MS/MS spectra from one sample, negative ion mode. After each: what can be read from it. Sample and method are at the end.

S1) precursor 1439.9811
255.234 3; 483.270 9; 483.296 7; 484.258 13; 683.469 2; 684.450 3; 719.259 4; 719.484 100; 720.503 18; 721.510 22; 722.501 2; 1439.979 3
Best ion formula, uncertain: C76H145O20P2-. This ion alone may not settle the call. Much of the strong signal is not assigned to this ion. RT 3.9 min. Collision energy 20.

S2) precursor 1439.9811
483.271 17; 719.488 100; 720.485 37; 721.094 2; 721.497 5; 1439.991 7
Composition C76H145O20P2-; not identified further. This ion alone may not settle the call. Much of the strong signal is not assigned to this ion. RT 3.9 min. Collision energy 20.

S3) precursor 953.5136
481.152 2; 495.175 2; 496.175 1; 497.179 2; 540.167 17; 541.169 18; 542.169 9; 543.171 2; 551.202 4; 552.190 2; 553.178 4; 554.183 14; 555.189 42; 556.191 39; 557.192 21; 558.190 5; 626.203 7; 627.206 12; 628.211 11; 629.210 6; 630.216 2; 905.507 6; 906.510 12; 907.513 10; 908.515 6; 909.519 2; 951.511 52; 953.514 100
Neutral losses: CH2O2 to 907.513, CH4S to 905.507. Formula: undetermined. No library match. RT 4.5 min. Collision energy 20.

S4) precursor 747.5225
152.999 8; 171.013 3; 255.177 3; 255.234 100 C16H31O2-; 256.238 23; 257.237 2; 281.248 55 C18H33O2-; 282.258 8; 391.223 3; 417.255 10; 491.292 3; 509.290 3; 510.288 3; 747.522 88 C40H76O10P- precursor
Best ion formula, uncertain: C40H76O10P-. RT 4.1 min. Collision energy 20.

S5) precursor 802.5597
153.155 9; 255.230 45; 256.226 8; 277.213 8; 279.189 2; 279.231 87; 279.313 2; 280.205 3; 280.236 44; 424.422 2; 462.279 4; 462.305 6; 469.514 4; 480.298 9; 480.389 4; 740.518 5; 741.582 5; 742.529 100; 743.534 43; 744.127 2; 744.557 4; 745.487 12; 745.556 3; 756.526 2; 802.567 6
Composition C43H81NO10P-; not identified further. Much of the strong signal is not assigned to this ion. RT 4.4 min. Collision energy 20.

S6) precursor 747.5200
153.001 2; 171.008 3; 255.233 100 C16H31O2-; 256.235 14; 257.243 3; 281.247 43 C18H33O2-; 282.257 7; 417.252 3; 747.520 60 C40H76O10P- precursor
Best ion formula, uncertain: C40H76O10P-. RT 4.1 min. Collision energy 20.

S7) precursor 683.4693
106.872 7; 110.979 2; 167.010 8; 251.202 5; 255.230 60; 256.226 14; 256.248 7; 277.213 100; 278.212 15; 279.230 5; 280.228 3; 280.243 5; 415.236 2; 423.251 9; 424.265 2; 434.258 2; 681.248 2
Composition C38H68O8P-; not identified further. A better scan would help confirm this. Much of the strong signal is not assigned to this ion. RT 3.9 min. Collision energy 20.

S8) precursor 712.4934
140.017 9; 255.222 20; 255.236 25; 256.237 8; 256.247 16; 257.245 3; 275.219 4; 277.216 100 C18H29O2-; 278.222 11; 279.243 6; 281.255 5; 293.919 2; 712.490 28 C39H71NO8P- precursor
Ion C39H71NO8P-, likely [M-H]- of C39H72NO8P; structure open. Likely class: Glycerophospholipids. A better scan would help confirm this. (p = 0.93). RT 4.1 min. Collision energy 20.
Chance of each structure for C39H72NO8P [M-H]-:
  CCC=CCC=CCC=CCCCCCCCC(=O)OCC(O)COP(=O)(O)OCCNC(=O)CCCCCCCCCCCCCCC, p=9%
  something else, p=91%

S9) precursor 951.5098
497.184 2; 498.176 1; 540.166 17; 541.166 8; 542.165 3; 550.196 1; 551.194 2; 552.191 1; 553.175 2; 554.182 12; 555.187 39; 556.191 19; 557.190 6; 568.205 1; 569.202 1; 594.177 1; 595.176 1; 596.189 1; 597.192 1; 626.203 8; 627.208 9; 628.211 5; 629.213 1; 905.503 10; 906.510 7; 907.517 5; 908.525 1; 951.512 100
Neutral losses: CO2 to 907.517, CH2O2 to 905.503. Formula: undetermined. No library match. RT 4.5 min. Collision energy 20.

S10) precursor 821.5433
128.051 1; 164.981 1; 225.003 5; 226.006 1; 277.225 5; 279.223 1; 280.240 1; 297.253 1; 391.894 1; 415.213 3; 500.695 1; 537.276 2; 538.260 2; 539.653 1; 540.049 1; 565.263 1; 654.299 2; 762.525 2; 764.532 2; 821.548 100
Composition C43H81O12S-; not identified further. A better scan would help confirm this. RT 4.2 min. Collision energy 20.

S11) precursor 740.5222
140.016 2; 196.043 4; 255.230 8; 256.243 3; 277.216 100 C18H29O2-; 278.220 20; 279.232 20 C18H31O2-; 280.237 5; 281.257 2; 283.263 28 C18H35O2-; 284.262 3; 284.282 2; 480.303 3; 740.532 30 C41H75NO8P- precursor
A weak lead: PE 36:3, C41H76NO8P, [M-H]-. (p = 0.50). RT 4.4 min. Collision energy 20.

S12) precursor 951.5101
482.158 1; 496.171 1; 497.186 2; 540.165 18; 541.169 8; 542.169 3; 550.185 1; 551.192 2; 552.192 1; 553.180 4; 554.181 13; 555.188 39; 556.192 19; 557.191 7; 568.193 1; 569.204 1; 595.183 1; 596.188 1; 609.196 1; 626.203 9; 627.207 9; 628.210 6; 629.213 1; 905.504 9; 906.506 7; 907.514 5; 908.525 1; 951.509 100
Neutral losses: CO2 to 907.514, CH2O2 to 905.504. Formula: undetermined. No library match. RT 4.5 min. Collision energy 20.

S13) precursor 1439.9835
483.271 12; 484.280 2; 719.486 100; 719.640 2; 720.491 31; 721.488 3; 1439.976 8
Composition C76H145O20P2-; not identified further. This ion alone may not settle the call. Much of the strong signal is not assigned to this ion. RT 3.9 min. Collision energy 20.

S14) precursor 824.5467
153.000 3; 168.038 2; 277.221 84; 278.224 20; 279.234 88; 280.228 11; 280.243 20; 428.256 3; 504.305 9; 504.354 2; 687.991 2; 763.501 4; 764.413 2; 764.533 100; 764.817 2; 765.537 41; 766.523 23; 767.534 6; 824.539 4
Composition C45H79NO10P-; not identified further. RT 3.9 min. Collision energy 20.

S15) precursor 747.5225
153.001 7; 253.245 5; 255.233 100 C16H31O2-; 255.270 8 C17H35O-; 256.236 25; 257.231 5; 281.250 74 C18H33O2-; 282.255 22; 283.267 2; 417.234 8; 418.259 3; 491.282 3; 509.281 8; 510.284 4; 747.520 43 C40H76O10P- precursor
Best ion formula, uncertain: C40H76O10P-. RT 4.1 min. Collision energy 20.

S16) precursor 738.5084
196.035 2; 255.233 24 C16H31O2-; 255.252 4; 256.231 8; 277.220 100; 278.217 11; 279.234 32 C18H31O2-; 280.239 10; 281.253 13; 283.283 2; 441.392 2; 459.262 2; 462.292 2; 738.503 22 C41H73NO8P- precursor
A weak lead: PE 36:4, C41H74NO8P, [M-H]-. (p = 0.51). RT 4.1 min. Collision energy 20.

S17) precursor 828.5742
122.983 3; 135.089 5; 158.123 3; 158.183 10; 277.221 69; 278.214 17 C17H28NO2-; 278.226 6; 279.211 9; 279.233 29 C18H31O2-; 279.257 3; 280.242 6; 281.235 3; 283.249 32; 283.262 52 C18H35O2-; 284.273 18; 325.304 6; 490.331 10 C25H49NO6P-; 767.532 7; 768.415 3; 768.556 100 C43H79NO8P-; 769.521 14; 769.556 28; 770.178 5; 770.573 14; 771.421 3; 794.419 3; 811.486 3; 828.581 5 C45H83NO10P- precursor
A weak lead: PC 36:3, C44H82NO8P, [M+HCOO]-. (p = 0.66). RT 4.5 min. Collision energy 20.

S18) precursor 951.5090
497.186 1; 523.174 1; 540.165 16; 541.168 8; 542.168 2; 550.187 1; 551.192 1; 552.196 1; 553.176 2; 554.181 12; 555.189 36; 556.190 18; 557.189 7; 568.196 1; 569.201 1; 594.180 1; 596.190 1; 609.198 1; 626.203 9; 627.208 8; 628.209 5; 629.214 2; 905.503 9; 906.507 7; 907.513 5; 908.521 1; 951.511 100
Neutral losses: CO2 to 907.513, CH2O2 to 905.503. Formula: undetermined. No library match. RT 4.5 min. Collision energy 20.

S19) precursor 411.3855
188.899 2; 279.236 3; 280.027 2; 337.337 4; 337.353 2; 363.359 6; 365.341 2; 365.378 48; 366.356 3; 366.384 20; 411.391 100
Neutral losses: CH2O2 to 365.378. Candidate ion formulas, none certain: C26H51O3- 0.90. If C26H51O3-: fragment formulas: 365.378 C25H49O-, 365.341 C24H45O2-. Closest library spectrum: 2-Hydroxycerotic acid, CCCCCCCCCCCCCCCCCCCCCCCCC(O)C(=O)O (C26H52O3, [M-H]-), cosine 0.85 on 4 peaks; too weak to name it. RT 4.4 min. Collision energy 20.

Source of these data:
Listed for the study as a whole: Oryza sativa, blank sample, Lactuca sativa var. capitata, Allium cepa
Instrument: Waters Xevo G2 Q-Tof
Run details: cultivar: Kintaro; tissue: leaf, stem; growth med: soil (promix and vermiculite); organism: Cucumis melo var. makuwa
Project: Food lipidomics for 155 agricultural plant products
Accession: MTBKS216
